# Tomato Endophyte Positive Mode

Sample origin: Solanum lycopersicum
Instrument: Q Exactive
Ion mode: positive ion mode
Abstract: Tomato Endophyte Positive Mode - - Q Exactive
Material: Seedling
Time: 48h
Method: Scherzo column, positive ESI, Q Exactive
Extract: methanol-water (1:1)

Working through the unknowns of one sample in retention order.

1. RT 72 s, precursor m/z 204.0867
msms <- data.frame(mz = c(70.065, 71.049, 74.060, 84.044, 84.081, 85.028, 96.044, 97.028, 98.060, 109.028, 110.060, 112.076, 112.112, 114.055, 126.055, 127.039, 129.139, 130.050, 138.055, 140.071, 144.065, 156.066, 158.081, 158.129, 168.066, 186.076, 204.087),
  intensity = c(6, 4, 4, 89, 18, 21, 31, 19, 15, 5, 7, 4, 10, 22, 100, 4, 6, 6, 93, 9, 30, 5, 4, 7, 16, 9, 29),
  label = c("C4H8N+ (loss of C4H6O5)", "C4H7O+ (loss of C4H7NO4)", "C3H8NO+ (loss of C5H6O4)", "C4H6NO+ (loss of C4H8O4)", "C5H10N+ (loss of C3H4O5)", "C4H5O2+ (loss of C4H9NO3)", "C5H6NO+ (loss of C3H8O4)", "C5H5O2+ (loss of C3H9NO3)", "C5H8NO+ (loss of C3H6O4)", "C6H5O2+ (loss of C2H9NO3)", "C6H8NO+ (loss of C2H6O4)", "C6H10NO+ (loss of C2H4O4)", NA, "C5H8NO2+ (loss of C3H6O3)", "C6H8NO2+ (loss of C2H6O3)", "C6H7O3+ (loss of C2H7NO2)", NA, "C5H8NO3+ (loss of C3H6O2)", "C7H8NO2+ (loss of CH6O3)", "C7H10NO2+ (loss of CH2O2 + H2O)", "C6H10NO3+ (loss of C2H4O2)", "C7H10NO3+ (loss of CH4O2)", "C7H12NO3+ (loss of CH2O2)", NA, "C8H10NO3+ (loss of 2 H2O)", "C8H12NO4+ (loss of H2O)", "precursor"))
Annotation: Likely N-acetylglucosamine, CC(=O)NC1C(O)OC(CO)C(O)C1O or a close isomer (C8H15NO6, [M+H-H2O]+). Class: Organooxygen compounds.
Candidates for C8H15NO6 [M+H-H2O]+, with the chance of each: 0.44 N-acetylglucosamine, CC(=O)NC1C(O)OC(CO)C(O)C1O | 0.05 N-Acetyl-D-Mannosamine, CC(=O)NC(C=O)C(O)C(O)C(O)CO | 0.51 not listed

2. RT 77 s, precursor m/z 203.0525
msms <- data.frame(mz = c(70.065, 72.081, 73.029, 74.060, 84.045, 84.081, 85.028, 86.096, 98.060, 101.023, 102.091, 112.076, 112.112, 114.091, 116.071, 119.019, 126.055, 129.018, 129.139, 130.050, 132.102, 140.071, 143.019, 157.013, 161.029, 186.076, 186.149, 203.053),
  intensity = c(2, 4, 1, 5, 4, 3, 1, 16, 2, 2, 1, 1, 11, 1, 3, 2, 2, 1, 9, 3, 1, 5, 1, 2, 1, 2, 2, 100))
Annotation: Low-mass fragments fit 157.013 C6H5O5+, 130.050 C5H8NO3+, 129.018 C5H5O4+, 126.055 C6H8NO2+, 98.060 C5H8NO+, 84.045 C4H6NO+, 73.029 C3H5O2+. Possible markers: 84.045 (glutamate or glutamine fragment).

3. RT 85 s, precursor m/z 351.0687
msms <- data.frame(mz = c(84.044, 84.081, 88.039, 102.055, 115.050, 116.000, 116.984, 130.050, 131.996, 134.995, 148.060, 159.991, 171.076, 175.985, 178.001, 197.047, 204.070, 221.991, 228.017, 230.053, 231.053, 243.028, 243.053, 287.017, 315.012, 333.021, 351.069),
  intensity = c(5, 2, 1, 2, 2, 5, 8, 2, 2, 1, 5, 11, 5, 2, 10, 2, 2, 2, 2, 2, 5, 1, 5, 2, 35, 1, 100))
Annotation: Low-mass fragments fit 171.076 C7H11N2O3+, 130.050 C5H8NO3+, 115.050 C4H7N2O2+, 102.055 C4H8NO2+, 84.081 C5H10N+, 84.044 C4H6NO+. Possible markers: 84.044 (glutamate or glutamine fragment).

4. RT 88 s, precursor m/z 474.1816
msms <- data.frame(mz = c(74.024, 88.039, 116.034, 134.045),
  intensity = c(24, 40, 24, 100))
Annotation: Low-mass fragments fit 116.034 C4H6NO3+, 88.039 C3H6NO2+, 74.024 C2H4NO2+.

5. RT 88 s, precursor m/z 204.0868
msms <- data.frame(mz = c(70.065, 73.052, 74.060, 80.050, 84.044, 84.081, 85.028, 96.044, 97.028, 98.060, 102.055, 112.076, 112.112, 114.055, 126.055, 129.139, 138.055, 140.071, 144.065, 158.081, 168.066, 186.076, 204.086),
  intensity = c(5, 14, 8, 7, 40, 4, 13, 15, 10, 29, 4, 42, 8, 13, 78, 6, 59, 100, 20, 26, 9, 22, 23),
  label = c("C4H8N+ (loss of C4H6O5)", NA, "C3H8NO+ (loss of C5H6O4)", "C5H6N+ (loss of C3H8O5)", "C4H6NO+ (loss of C4H8O4)", "C5H10N+ (loss of C3H4O5)", "C4H5O2+ (loss of C4H9NO3)", "C5H6NO+ (loss of C3H8O4)", "C5H5O2+ (loss of C3H9NO3)", "C5H8NO+ (loss of C3H6O4)", "C4H8NO2+ (loss of C4H6O3)", "C6H10NO+ (loss of C2H4O4)", NA, "C5H8NO2+ (loss of C3H6O3)", "C6H8NO2+ (loss of C2H6O3)", NA, "C7H8NO2+ (loss of CH6O3)", "C7H10NO2+ (loss of CH2O2 + H2O)", "C6H10NO3+ (loss of C2H4O2)", "C7H12NO3+ (loss of CH2O2)", "C8H10NO3+ (loss of 2 H2O)", "C8H12NO4+ (loss of H2O)", "precursor"))
Annotation: Tentatively 2-(2-oxopropylamino)pentanedioic acid, CC(=O)CNC(CCC(=O)O)C(=O)O (C8H13NO5, [M+H]+). Class: Carboxylic acids and derivatives.
Candidates for C8H13NO5 [M+H]+, with the chance of each: 0.59 2-(2-oxopropylamino)pentanedioic acid, CC(=O)CNC(CCC(=O)O)C(=O)O | 0.41 not listed

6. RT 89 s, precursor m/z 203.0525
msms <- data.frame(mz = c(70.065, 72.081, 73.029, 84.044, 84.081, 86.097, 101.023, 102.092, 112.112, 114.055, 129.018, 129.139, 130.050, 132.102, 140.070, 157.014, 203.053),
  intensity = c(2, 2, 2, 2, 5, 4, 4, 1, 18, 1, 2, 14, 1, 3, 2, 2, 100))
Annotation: Low-mass fragments fit 157.014 C6H5O5+, 130.050 C5H8NO3+, 129.018 C5H5O4+, 84.044 C4H6NO+, 73.029 C3H5O2+.

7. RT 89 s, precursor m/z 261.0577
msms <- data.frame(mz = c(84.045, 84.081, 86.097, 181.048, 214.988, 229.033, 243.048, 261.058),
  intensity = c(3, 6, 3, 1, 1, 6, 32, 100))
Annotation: Mass differences fit H2O to 243.048, CH4O to 229.033. Low-mass fragments fit 84.045 C4H6NO+.

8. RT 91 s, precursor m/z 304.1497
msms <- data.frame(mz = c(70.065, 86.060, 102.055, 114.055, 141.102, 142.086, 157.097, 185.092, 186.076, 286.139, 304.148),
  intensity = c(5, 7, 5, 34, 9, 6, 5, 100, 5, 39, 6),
  label = c("C4H8N+", "C4H8NO+", "C4H8NO2+", "C5H8NO2+ (piece *CN1CCC1C(=O)O)", "C7H13N2O+ (loss of C5H9NO5)", "C7H12NO2+ (loss of C5H10N2O4)", "C7H13N2O2+ (loss of C5H9NO4)", "C8H13N2O3+ (loss of C4H9NO3)", "C8H12NO4+ (piece *C(CCN1CCC1C(=O)O)C(=O)O)", "C12H20N3O5+ (loss of H2O)", "precursor"))
Annotation: Likely Nicotianamine, NC(CCNC(CCN1CCC1C(=O)O)C(=O)O)C(=O)O (C12H21N3O6, [M+H]+). Class: Carboxylic acids and derivatives.
Candidates for C12H21N3O6 [M+H]+, with the chance of each: 0.75 Nicotianamine, NC(CCNC(CCN1CCC1C(=O)O)C(=O)O)C(=O)O | 0.25 not listed

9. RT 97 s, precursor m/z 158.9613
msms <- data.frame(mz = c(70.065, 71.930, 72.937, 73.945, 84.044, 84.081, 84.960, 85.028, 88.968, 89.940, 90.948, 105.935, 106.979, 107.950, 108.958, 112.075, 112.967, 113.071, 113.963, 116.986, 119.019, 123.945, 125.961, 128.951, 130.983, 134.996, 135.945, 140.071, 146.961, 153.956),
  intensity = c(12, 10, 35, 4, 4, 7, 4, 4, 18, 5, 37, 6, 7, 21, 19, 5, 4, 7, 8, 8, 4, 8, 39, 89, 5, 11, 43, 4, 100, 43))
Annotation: Reads as inorganic or metal-containing ion.

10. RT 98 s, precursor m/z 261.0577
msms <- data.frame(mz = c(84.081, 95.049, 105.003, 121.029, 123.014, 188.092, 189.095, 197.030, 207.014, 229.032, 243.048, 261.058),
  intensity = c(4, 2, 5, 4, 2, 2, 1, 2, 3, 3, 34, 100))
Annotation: Mass differences fit H2O to 243.048.

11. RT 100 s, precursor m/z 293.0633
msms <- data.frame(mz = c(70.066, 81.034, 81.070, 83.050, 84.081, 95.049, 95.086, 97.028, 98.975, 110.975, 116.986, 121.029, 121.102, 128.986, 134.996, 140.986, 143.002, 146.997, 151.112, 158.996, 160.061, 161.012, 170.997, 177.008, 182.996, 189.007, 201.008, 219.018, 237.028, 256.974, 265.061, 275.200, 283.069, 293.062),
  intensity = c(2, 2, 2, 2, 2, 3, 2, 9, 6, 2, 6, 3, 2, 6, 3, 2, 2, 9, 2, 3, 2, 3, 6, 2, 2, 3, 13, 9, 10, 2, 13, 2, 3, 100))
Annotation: Low-mass fragments fit 160.061 C6H10NO4+, 97.028 C5H5O2+, 95.086 C7H11+, 84.081 C5H10N+, 83.050 C5H7O+, 81.070 C6H9+, 81.034 C5H5O+, 70.066 C4H8N+. Possible markers: 84.081 (lysine or pipecolate immonium), 70.066 (proline immonium).

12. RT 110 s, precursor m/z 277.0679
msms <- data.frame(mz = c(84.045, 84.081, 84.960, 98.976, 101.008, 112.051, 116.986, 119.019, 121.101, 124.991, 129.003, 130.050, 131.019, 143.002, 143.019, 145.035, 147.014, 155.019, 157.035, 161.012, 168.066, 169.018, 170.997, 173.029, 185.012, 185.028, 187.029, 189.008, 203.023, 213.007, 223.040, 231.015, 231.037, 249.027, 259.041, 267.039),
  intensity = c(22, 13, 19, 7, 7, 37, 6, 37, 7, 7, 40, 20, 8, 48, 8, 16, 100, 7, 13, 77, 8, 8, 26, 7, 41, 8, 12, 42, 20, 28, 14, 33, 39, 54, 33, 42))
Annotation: Reads as calcium adduct ion (CaC6H18N2O6Na+).

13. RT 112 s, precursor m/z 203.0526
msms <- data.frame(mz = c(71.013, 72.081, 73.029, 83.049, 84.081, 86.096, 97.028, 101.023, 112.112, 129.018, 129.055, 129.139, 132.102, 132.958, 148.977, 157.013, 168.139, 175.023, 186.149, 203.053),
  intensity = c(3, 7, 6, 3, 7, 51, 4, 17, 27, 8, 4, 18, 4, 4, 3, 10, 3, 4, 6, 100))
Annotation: Low-mass fragments fit 157.013 C6H5O5+, 73.029 C3H5O2+.

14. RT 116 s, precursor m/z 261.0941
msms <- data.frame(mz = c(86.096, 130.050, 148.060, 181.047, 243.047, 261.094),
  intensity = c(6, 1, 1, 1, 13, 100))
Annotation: Low-mass fragments fit 130.050 C5H8NO3+, 86.096 C5H12N+. Possible markers: 86.096 (leucine or isoleucine immonium).

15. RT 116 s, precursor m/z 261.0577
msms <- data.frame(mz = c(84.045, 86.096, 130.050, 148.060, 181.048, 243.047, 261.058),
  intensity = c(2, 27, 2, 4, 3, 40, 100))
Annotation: Mass differences fit H2O to 243.047.

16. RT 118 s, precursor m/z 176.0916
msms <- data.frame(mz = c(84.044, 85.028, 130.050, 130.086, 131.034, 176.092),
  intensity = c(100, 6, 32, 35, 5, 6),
  label = c("C4H6NO+ (loss of C3H8O3)", "C4H5O2+ (loss of C3H9NO2)", "C5H8NO3+ (loss of C2H6O)", "C6H12NO2+ (loss of CH2O2)", "C5H7O4+ (loss of C2H7N)", "precursor"))
Annotation: Likely Poly(gamma-ethyl L-glutamate), CCOC(=O)CCC(N)C(=O)O (C7H13NO4, [M+H]+).
Candidates for C7H13NO4 [M+H]+, with the chance of each: 0.77 Poly(gamma-ethyl L-glutamate), CCOC(=O)CCC(N)C(=O)O | 0.23 not listed
